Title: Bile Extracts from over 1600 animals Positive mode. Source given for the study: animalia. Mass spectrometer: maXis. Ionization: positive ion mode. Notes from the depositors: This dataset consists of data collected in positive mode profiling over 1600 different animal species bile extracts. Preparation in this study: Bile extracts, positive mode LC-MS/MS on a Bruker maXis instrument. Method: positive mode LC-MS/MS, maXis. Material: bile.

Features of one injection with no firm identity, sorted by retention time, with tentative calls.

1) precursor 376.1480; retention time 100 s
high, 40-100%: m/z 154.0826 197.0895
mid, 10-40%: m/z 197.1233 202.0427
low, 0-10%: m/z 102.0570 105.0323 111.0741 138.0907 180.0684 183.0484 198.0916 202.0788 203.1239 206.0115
Ion formula probably C18H22N3O6+.
Peak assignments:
154.0826 C3H12N3O4+
138.0907 C8H12NO+
105.0323 C7H5O+

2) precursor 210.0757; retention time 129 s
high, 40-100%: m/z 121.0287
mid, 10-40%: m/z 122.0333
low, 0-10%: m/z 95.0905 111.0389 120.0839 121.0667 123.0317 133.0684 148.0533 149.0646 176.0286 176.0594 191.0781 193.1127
Ion formula probably C10H12NO4+.
Peak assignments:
121.0287 C7H5O2+ (C3H7NO2 lost)

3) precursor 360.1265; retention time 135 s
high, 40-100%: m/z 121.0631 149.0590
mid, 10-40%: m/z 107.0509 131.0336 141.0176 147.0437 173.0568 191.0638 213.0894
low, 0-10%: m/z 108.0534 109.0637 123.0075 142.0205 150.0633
No confident formula. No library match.

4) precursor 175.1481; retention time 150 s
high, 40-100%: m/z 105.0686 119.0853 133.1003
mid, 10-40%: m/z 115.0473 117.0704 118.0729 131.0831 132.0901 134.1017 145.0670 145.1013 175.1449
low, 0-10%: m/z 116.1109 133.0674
Losses from the precursor: C3H6 to 133.1003, C4H8 to 119.0853. Candidate ion formulas, none certain: C13H19+ 0.81. If C13H19+: fragment formulas: 145.1013 C11H13+, 133.1003 C10H13+, 119.0853 C9H11+, 117.0704 C9H9+, 105.0686 C8H9+. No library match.

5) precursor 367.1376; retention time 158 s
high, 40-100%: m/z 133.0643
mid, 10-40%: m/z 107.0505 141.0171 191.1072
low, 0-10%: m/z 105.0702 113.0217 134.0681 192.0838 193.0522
Losses from the precursor: C6H8O6 to 191.1072. Small ions: 105.0702 C8H9+. No confident formula. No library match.

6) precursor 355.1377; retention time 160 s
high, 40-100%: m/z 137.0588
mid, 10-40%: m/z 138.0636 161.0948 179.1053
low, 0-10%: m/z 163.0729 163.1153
Ion formula probably C17H23O8+.
Peak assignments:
179.1053 C11H15O2+
161.0948 C11H13O+
137.0588 C8H9O2+

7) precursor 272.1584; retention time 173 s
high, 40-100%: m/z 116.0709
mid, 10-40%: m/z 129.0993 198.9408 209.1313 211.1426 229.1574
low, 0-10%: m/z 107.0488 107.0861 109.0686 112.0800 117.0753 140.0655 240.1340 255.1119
Small ions: 116.0709 C5H10NO2+. No confident formula. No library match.

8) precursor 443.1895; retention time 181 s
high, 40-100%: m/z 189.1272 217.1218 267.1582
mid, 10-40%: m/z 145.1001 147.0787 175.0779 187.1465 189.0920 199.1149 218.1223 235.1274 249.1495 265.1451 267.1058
Ion formula probably C21H31O10+.
Peak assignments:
267.1582 C15H23O4+
267.1058 C10H19O8+
265.1451 C15H21O4+
249.1495 C15H21O3+
217.1218 C14H17O2+
189.1272 C13H17O+
189.0920 C12H13O2+
187.1465 C14H19+
147.0787 C10H11O+
145.1001 C11H13+

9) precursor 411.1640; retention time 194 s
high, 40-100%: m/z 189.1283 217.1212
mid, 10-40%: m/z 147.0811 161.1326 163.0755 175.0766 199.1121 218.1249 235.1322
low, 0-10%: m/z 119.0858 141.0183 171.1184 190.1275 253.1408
Ion formula probably C20H27O9+.
Peak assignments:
253.1408 C14H21O4+
235.1322 C14H19O3+
217.1212 C14H17O2+
199.1121 C14H15O+
189.1283 C13H17O+
175.0766 C11H11O2+
163.0755 C10H11O2+
161.1326 C12H17+
147.0811 C10H11O+
141.0183 C6H5O4+
119.0858 C9H11+

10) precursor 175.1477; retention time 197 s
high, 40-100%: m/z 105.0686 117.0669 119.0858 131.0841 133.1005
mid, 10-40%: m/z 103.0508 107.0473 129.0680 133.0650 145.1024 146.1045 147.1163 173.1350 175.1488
Ion formula probably C13H19+. The call may need more than this one scan.
Peak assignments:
175.1488 C13H19+ precursor
147.1163 C11H15+ (C2H4 lost)
133.1005 C10H13+ (C3H6 lost)
131.0841 C10H11+ (C3H8 lost)
119.0858 C9H11+ (C4H8 lost)
105.0686 C8H9+ (C5H10 lost)

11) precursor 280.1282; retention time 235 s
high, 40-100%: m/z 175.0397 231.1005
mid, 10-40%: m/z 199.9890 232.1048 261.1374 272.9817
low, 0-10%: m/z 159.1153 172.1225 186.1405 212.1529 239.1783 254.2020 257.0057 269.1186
No confident formula. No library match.

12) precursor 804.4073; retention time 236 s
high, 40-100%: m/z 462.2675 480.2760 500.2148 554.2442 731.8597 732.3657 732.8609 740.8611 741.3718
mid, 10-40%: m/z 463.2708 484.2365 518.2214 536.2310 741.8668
No confident formula. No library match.

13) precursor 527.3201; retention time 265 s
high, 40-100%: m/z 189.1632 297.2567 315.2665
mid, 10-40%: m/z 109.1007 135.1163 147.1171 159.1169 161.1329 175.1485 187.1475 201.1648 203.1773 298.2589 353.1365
Likely formula C28H46O9 ([M+H]+, ion C28H47O9+).
Peak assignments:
315.2665 C22H35O+
297.2567 C22H33+
203.1773 C15H23+
201.1648 C15H21+
189.1632 C14H21+
187.1475 C14H19+
175.1485 C13H19+
161.1329 C12H17+
159.1169 C12H15+
147.1171 C11H15+
135.1163 C10H15+
109.1007 C8H13+

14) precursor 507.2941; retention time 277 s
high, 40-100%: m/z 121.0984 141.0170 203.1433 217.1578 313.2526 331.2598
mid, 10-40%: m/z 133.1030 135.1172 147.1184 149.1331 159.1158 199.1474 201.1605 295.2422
Ion formula probably C28H43O8+.
Peak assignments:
331.2598 C22H35O2+
313.2526 C22H33O+
295.2422 C22H31+
217.1578 C15H21O+
203.1433 C14H19O+
199.1474 C15H19+
159.1158 C12H15+
149.1331 C11H17+
141.0170 C6H5O4+
135.1172 C10H15+

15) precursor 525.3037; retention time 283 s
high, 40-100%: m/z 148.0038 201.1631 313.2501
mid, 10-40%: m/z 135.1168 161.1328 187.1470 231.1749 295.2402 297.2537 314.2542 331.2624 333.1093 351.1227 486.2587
Ion formula probably C28H45O9+.
Peak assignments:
331.2624 C22H35O2+
313.2501 C22H33O+
295.2402 C22H31+
231.1749 C16H23O+
201.1631 C15H21+
187.1470 C14H19+
161.1328 C12H17+
135.1168 C10H15+

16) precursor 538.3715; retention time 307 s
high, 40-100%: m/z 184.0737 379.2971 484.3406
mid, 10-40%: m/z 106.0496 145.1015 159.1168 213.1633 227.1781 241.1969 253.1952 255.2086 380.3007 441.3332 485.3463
Losses from the precursor: 3 H2O to 484.3406. Candidate ion formulas, none certain: C30H52NO7+ 0.59. The first would be C30H51NO7 as [M+H]+. If C30H52NO7+: peaks explained: 484.3406 C30H46NO4+, 441.3332 C29H45O3+, 379.2971 C27H39O+, 255.2086 C19H27+, 253.1952 C19H25+, 241.1969 C18H25+, 227.1781 C17H23+, 213.1633 C16H21+, 184.0737 C12H10NO+, 159.1168 C12H15+, 145.1015 C11H13+, 106.0496 C3H8NO3+. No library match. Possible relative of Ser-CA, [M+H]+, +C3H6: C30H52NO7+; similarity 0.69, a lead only.

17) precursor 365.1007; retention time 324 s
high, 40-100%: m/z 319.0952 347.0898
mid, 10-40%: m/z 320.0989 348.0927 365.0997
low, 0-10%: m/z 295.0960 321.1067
Likely formula C21H16O6 ([M+H]+, ion C21H17O6+).
Possible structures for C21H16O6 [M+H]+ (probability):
COc1cccc(-c2coc3cc4oc(=O)c(CC(=O)O)c(C)c4cc23)c1, p=6%
COc1ccc(-c2coc3cc4oc(=O)c(CC(=O)O)c(C)c4cc23)cc1, p=6%
none of these, p=88%
Peak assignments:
365.0997 C21H17O6+ precursor
347.0898 C21H15O5+ (H2O lost)
319.0952 C20H15O4+ (CH2O2 lost)
295.0960 C18H15O4+ (C3H2O2 lost)

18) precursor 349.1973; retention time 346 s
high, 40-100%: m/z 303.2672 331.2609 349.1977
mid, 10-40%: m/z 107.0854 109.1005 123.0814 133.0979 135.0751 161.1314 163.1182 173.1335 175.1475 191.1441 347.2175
Small ions: 123.0814 C8H11O+, 107.0854 C8H11+. No confident formula. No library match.

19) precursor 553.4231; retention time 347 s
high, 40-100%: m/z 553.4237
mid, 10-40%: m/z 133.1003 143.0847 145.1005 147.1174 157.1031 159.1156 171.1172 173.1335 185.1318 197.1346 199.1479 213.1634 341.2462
Ion formula probably C36H57O4+.
Peak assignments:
553.4237 C36H57O4+ precursor
341.2462 C23H33O2+
213.1634 C16H21+
199.1479 C15H19+
185.1318 C14H17+
173.1335 C13H17+
171.1172 C13H15+
159.1156 C12H15+
147.1174 C11H15+
145.1005 C11H13+
143.0847 C11H11+
133.1003 C10H13+

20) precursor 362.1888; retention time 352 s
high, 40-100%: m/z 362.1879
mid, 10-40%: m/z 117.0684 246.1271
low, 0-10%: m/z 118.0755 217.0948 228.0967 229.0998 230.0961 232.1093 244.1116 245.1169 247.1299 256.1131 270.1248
Candidate ion formulas, none certain: C19H28N3O2S+ 0.11. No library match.

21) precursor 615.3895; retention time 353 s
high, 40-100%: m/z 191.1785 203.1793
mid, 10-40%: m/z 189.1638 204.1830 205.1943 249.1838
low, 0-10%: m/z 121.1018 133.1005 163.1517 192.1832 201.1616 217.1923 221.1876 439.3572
[M+H-H2O]+ of C36H56O9; a weak lead is Calenduloside E, CC1(C)CCC2(C(=O)O)CCC3(C)C(=CCC4C5(C)CCC(OC6OC(C(=O)O)C(O)C(O)C6O)C(C)(C)C5CCC43C)C2C1 or something close to it.
Possible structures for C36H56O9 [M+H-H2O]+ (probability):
Calenduloside E, CC1(C)CCC2(C(=O)O)CCC3(C)C(=CCC4C5(C)CCC(OC6OC(C(=O)O)C(O)C(O)C6O)C(C)(C)C5CCC43C)C2C1, p=57%
CC1CCC2(C(=O)O)CCC3(C)C(=CCC4C5(C)CCC(OC(=O)C(O)C(O)C(O)C(O)C=O)C(C)(C)C5CCC43C)C2C1C, p=6%
CC1(C)CCC2(C(=O)OC3OC(C(=O)O)C(O)C(O)C3O)CCC3(C)C(=CCC4C5(C)CCC(O)C(C)(C)C5CCC43C)C2C1 (in silico), p=4%
none of these, p=33%
Peak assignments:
439.3572 C30H47O2+
249.1838 C16H25O2+
221.1876 C15H25O+
205.1943 C15H25+
203.1793 C15H23+
201.1616 C15H21+
191.1785 C14H23+
189.1638 C14H21+
133.1005 C10H13+
121.1018 C9H13+

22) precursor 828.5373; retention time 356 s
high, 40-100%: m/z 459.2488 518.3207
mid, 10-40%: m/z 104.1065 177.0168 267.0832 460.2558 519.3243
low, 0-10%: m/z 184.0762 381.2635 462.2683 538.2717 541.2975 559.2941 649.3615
Ion formula probably C44H79NO11P+.
Possible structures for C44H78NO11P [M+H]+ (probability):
CCCCCC=CCC1C(=CC2OC2CCCC(=O)OC(COC(=O)CCCCCCCCCCCCCCC)COP(=O)([O-])OCC[N+](C)(C)C)C(=O)CC1O, p=34%
CCC=CCC(O)C=CC1C2CC(OO2)C1CC=CCCCC(=O)OC(COC(=O)CCCCCCCCCCCCCCC)COP(=O)([O-])OCC[N+](C)(C)C, p=3%
none of these, p=63%
Peak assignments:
538.2717 C24H45NO10P+
459.2488 C23H40O7P+
381.2635 C22H37O5+
184.0762 C12H10NO+
104.1065 C5H14NO+

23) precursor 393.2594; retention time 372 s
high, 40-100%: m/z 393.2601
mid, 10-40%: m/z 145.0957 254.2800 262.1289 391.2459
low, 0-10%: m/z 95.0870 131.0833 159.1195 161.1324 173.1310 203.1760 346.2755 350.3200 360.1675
Ion formula probably C21H38NaO5+. This ion alone may not settle the call.

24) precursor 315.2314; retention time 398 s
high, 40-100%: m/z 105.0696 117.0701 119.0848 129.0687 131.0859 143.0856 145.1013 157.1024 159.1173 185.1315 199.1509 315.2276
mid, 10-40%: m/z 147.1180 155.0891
Small ions: 159.1173 C12H15+, 145.1013 C11H13+, 143.0856 C11H11+, 131.0859 C10H11+, 117.0701 C9H9+, 105.0696 C8H9+. No confident formula. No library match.

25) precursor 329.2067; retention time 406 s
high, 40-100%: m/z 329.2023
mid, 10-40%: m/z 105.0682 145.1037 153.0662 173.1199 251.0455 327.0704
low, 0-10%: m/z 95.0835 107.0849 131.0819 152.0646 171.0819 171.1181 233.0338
No confident formula. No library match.

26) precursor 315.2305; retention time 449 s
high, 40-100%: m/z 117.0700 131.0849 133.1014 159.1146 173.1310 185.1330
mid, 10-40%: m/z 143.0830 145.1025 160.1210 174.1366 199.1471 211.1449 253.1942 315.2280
Likely formula C21H30O2 ([M+H]+, ion C21H31O2+).
Possible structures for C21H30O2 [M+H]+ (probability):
Methyl dehydroabietate, COC(=O)C1(C)CCCC2(C)c3ccc(C(C)C)cc3CCC12, p=45%
none of these, p=55%
Peak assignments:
315.2280 C21H31O2+ precursor
253.1942 C19H25+ (C2H6O2 lost)
199.1471 C15H19+
185.1330 C14H17+
173.1310 C13H17+
133.1014 C10H13+
131.0849 C10H11+
117.0700 C9H9+

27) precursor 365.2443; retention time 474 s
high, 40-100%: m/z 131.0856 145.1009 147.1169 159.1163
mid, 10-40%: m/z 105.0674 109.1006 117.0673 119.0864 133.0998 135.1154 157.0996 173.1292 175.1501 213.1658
Small ions: 147.1169 C11H15+, 145.1009 C11H13+, 131.0856 C10H11+, 119.0864 C9H11+. No confident formula. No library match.

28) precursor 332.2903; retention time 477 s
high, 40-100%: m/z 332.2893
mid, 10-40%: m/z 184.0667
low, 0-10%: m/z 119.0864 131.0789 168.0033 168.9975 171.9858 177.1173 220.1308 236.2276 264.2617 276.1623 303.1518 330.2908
Ion formula probably C20H39NNaO+. This ion alone may not settle the call.

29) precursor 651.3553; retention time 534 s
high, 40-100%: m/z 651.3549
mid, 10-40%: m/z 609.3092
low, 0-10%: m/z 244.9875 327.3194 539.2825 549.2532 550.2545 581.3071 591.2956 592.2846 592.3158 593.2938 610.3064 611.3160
Losses from the precursor: C3H6 to 609.3092, C3H9N to 592.2846. No confident formula. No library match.

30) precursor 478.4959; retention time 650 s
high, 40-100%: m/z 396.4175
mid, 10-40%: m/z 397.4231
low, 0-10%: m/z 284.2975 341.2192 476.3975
Ion formula probably C32H64NO+. This scan alone may not settle the call.
Peak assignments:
396.4175 C26H54NO+ (C6H10 lost)
